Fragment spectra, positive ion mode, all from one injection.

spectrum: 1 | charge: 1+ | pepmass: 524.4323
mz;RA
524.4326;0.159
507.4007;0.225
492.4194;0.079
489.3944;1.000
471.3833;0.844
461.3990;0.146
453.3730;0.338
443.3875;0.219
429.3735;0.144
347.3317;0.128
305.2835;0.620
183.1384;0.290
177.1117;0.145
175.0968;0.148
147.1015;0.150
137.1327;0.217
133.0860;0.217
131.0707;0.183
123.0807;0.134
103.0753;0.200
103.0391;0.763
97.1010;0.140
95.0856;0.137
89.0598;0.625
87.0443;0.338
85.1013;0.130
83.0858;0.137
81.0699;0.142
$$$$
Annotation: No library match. Formula: undetermined. Low-mass fragments fit 147.1015 C7H15O3+, 137.1327 C10H17+, 133.0860 C6H13O3+, 131.0707 C6H11O3+, 123.0807 C8H11O+, 103.0753 C5H11O2+, 103.0391 C4H7O3+, 97.1010 C7H13+, 95.0856 C7H11+, 89.0598 C4H9O2+, 87.0443 C4H7O2+, 85.1013 C6H13+, 83.0858 C6H11+, 81.0699 C6H9+. Possible markers: 133.0860 (polyethylene glycol unit), 89.0598 (polyethylene glycol unit). Retention 11.4 min.

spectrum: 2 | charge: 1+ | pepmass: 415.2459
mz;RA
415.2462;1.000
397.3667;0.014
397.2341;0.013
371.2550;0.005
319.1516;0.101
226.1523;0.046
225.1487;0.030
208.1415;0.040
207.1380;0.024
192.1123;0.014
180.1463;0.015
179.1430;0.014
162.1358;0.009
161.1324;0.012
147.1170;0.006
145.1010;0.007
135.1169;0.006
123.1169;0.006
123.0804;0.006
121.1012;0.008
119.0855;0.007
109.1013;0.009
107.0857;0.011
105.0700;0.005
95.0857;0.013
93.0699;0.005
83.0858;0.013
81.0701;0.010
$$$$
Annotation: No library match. Formula: undetermined. Low-mass fragments fit 161.1324 C12H17+, 147.1170 C11H15+, 145.1010 C11H13+, 135.1169 C10H15+, 123.1169 C9H15+, 123.0804 C8H11O+, 121.1012 C9H13+, 119.0855 C9H11+, 109.1013 C8H13+, 107.0857 C8H11+, 105.0700 C8H9+, 95.0857 C7H11+, 93.0699 C7H9+, 83.0858 C6H11+, 81.0701 C6H9+. Retention 10.5 min.

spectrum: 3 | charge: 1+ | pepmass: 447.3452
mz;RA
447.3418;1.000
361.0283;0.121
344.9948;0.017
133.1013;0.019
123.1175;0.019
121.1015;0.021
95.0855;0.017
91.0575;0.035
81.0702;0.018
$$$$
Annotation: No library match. Formula: undetermined. Low-mass fragments fit 133.1013 C10H13+, 123.1175 C9H15+, 121.1015 C9H13+, 95.0855 C7H11+, 81.0702 C6H9+. Retention 12.0 min.

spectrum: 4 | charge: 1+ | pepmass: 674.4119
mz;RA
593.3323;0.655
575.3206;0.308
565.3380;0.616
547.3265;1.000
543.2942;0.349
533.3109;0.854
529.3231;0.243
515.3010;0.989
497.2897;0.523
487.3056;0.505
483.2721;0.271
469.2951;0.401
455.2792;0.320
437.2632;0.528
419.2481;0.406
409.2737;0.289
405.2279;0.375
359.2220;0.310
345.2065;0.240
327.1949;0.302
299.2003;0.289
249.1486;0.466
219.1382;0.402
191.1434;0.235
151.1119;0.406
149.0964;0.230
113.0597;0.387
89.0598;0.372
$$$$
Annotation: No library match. Formula: undetermined. Low-mass fragments fit 151.1119 C10H15O+, 149.0964 C10H13O+, 113.0597 C6H9O2+, 89.0598 C4H9O2+. Possible markers: 89.0598 (polyethylene glycol unit). Retention 10.1 min.

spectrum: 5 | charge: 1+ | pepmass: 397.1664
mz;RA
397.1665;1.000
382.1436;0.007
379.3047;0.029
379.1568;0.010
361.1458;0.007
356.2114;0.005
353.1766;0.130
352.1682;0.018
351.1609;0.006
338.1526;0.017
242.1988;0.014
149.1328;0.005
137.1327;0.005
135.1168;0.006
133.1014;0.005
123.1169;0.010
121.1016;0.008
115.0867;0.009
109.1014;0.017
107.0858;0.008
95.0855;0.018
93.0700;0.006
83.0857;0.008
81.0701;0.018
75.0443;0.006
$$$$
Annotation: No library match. Formula: undetermined. Low-mass fragments fit 123.1169 C9H15+, 121.1016 C9H13+, 115.0867 C5H11N2O+, 109.1014 C8H13+, 107.0858 C8H11+, 95.0855 C7H11+, 83.0857 C6H11+, 81.0701 C6H9+. Retention 11.0 min.

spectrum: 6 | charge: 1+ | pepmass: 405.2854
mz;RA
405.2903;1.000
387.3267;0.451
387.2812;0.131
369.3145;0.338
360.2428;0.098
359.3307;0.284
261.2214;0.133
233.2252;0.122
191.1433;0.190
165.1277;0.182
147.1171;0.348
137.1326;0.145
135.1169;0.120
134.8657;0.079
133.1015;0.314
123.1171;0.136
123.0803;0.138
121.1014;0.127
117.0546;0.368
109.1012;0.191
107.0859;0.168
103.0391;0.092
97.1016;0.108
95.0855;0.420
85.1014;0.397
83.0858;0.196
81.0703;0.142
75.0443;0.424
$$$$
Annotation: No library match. Formula: undetermined. Low-mass fragments fit 165.1277 C11H17O+, 147.1171 C11H15+, 137.1326 C10H17+, 135.1169 C10H15+, 133.1015 C10H13+, 123.1171 C9H15+, 121.1014 C9H13+, 117.0546 C5H9O3+, 109.1012 C8H13+, 107.0859 C8H11+, 103.0391 C4H7O3+, 97.1016 C7H13+, 95.0855 C7H11+, 85.1014 C6H13+, 83.0858 C6H11+, 81.0703 C6H9+, 75.0443 C3H7O2+. Retention 11.3 min.

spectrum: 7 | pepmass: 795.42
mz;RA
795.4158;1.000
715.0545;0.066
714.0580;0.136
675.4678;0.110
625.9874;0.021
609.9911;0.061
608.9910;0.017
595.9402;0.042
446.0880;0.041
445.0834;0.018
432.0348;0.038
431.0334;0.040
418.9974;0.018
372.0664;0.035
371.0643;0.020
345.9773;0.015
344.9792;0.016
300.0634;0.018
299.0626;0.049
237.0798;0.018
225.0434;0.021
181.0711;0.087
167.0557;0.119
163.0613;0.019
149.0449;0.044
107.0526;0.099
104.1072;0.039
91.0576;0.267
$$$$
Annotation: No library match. Formula: undetermined. Low-mass fragments fit 149.0449 C5H9O5+, 104.1072 C5H14NO+. Retention 12.0 min.

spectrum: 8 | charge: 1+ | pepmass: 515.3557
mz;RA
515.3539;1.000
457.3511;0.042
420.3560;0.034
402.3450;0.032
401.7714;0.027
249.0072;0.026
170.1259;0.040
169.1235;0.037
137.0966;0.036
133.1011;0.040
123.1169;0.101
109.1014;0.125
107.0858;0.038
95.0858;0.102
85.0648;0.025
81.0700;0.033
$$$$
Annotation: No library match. Formula: undetermined. Low-mass fragments fit 137.0966 C9H13O+, 133.1011 C10H13+, 123.1169 C9H15+, 109.1014 C8H13+, 107.0858 C8H11+, 95.0858 C7H11+, 85.0648 C5H9O+, 81.0700 C6H9+. Retention 11.2 min.

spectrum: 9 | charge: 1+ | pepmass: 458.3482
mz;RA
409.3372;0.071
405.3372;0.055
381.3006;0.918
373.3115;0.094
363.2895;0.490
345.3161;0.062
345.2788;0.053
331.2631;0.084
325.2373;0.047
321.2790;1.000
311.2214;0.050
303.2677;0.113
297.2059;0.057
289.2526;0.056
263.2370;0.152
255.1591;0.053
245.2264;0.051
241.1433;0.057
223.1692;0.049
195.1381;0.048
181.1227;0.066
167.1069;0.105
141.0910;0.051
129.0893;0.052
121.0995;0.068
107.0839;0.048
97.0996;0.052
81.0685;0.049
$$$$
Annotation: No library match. Formula: undetermined. Low-mass fragments fit 141.0910 C8H13O2+. Retention 11.5 min.

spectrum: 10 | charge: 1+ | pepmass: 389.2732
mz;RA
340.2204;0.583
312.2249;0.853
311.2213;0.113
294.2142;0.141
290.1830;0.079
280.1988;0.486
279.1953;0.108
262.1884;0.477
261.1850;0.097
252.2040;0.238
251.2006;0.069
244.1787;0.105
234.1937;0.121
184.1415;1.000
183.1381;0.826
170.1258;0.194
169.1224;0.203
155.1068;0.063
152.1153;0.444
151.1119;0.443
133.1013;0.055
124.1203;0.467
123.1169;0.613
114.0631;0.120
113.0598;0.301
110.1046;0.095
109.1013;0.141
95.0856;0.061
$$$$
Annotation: Composition C20H38NO6+; not identified further. The selected precursor is its M+1 isotope peak. Retention 9.9 min.

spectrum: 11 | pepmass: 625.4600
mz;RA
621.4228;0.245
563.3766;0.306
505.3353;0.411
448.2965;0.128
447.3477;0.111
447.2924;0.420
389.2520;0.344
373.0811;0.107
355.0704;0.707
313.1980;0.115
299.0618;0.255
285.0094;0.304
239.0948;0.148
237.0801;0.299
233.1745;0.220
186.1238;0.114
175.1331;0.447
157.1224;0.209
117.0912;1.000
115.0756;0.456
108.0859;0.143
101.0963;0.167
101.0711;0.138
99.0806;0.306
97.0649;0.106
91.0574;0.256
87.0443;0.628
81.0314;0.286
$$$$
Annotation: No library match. Formula: undetermined. Low-mass fragments fit 157.1224 C9H17O2+, 117.0912 C6H13O2+, 115.0756 C6H11O2+, 101.0963 C6H13O+, 101.0711 C4H9N2O+, 99.0806 C6H11O+, 97.0649 C6H9O+, 87.0443 C4H7O2+. Retention 12.2 min.

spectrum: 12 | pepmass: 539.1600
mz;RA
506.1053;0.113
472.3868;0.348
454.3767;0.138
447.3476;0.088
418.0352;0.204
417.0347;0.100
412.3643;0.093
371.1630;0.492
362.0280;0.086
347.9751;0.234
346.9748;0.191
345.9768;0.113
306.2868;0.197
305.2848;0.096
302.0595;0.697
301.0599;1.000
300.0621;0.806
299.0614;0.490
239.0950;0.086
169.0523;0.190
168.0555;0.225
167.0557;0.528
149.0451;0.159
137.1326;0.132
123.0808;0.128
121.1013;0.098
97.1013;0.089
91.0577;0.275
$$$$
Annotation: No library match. Formula: undetermined. Low-mass fragments fit 168.0555 C10H6N3+, 137.1326 C10H17+, 123.0808 C8H11O+, 121.1013 C9H13+, 97.1013 C7H13+. Retention 12.1 min.

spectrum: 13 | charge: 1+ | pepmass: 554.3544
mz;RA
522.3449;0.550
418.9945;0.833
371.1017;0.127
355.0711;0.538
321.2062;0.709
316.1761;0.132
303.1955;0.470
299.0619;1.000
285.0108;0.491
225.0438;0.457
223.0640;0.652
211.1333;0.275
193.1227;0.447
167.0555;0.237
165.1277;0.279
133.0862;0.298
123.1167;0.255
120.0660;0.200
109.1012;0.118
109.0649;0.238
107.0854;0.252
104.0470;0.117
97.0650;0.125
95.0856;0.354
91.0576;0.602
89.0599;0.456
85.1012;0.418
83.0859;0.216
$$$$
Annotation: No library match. Formula: undetermined. Low-mass fragments fit 165.1277 C11H17O+, 133.0862 C6H13O3+, 123.1167 C9H15+, 120.0660 C4H10NO3+, 109.1012 C8H13+, 109.0649 C7H9O+, 107.0854 C8H11+, 97.0650 C6H9O+, 95.0856 C7H11+, 89.0599 C4H9O2+, 85.1012 C6H13+, 83.0859 C6H11+. Possible markers: 133.0862 (polyethylene glycol unit), 89.0599 (polyethylene glycol unit). Retention 11.4 min.

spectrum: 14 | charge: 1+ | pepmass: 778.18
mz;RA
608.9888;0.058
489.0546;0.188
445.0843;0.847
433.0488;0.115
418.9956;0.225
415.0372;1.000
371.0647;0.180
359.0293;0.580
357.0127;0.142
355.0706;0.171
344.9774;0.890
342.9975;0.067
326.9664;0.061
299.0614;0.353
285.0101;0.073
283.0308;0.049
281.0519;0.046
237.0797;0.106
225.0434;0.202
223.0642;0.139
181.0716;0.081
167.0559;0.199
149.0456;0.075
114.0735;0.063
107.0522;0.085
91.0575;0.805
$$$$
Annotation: Likely siloxane background ion. Retention 12.1 min.

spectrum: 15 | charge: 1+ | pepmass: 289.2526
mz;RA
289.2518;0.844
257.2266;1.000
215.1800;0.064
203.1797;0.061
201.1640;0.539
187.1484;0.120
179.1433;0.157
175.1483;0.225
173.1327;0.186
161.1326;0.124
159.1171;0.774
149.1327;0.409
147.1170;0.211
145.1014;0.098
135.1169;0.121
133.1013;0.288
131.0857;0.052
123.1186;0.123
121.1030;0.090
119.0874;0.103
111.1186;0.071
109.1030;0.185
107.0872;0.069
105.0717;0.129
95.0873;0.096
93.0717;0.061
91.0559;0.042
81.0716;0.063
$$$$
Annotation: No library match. Formula: undetermined. Low-mass fragments fit 173.1327 C13H17+, 161.1326 C12H17+, 159.1171 C12H15+, 149.1327 C11H17+, 147.1170 C11H15+, 145.1014 C11H13+, 135.1169 C10H15+, 133.1013 C10H13+, 131.0857 C10H11+. Retention 11.8 min.

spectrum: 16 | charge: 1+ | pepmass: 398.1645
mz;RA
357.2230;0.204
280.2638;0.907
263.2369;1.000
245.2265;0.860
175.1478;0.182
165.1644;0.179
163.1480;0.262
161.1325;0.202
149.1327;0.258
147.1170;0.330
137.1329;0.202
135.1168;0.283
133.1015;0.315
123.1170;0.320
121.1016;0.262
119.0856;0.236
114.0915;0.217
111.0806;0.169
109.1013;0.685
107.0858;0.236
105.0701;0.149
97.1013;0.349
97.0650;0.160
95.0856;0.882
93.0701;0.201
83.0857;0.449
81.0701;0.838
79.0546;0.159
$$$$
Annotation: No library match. Formula: undetermined. Low-mass fragments fit 165.1644 C12H21+, 163.1480 C12H19+, 161.1325 C12H17+, 149.1327 C11H17+, 147.1170 C11H15+, 137.1329 C10H17+, 135.1168 C10H15+, 133.1015 C10H13+, 123.1170 C9H15+, 121.1016 C9H13+, 119.0856 C9H11+, 114.0915 C6H12NO+, 111.0806 C7H11O+, 109.1013 C8H13+, 107.0858 C8H11+, 105.0701 C8H9+, 97.1013 C7H13+, 97.0650 C6H9O+, 95.0856 C7H11+, 93.0701 C7H9+, 83.0857 C6H11+, 81.0701 C6H9+, 79.0546 C6H7+. Retention 11.1 min.

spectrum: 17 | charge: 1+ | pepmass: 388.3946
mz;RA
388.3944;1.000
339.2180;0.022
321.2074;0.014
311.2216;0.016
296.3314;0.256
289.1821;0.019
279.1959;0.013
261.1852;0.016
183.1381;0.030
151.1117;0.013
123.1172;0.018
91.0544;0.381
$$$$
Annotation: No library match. Formula: undetermined. Low-mass fragments fit 91.0544 C7H7+. Possible markers: 91.0544 (benzyl or tropylium). Retention 11.9 min.

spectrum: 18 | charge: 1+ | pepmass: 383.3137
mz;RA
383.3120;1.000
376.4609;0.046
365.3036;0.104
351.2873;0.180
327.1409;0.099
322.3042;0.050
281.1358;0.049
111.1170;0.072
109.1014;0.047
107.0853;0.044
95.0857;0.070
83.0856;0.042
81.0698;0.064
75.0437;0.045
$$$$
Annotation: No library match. Formula: undetermined. Low-mass fragments fit 111.1170 C8H15+, 109.1014 C8H13+, 107.0853 C8H11+, 95.0857 C7H11+, 83.0856 C6H11+, 81.0698 C6H9+, 75.0437 C3H7O2+. Retention 11.6 min.

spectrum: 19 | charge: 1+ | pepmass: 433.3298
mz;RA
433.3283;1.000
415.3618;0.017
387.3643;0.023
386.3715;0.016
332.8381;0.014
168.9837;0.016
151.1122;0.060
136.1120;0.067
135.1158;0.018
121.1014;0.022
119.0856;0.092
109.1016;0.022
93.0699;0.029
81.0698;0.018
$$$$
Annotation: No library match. Formula: undetermined. Low-mass fragments fit 151.1122 C10H15O+, 136.1120 C9H14N+, 121.1014 C9H13+, 119.0856 C9H11+, 109.1016 C8H13+, 93.0699 C7H9+, 81.0698 C6H9+. Retention 11.9 min.

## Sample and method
Source given for the study: environmental samples
Mass spectrometer: Q Exactive
Sample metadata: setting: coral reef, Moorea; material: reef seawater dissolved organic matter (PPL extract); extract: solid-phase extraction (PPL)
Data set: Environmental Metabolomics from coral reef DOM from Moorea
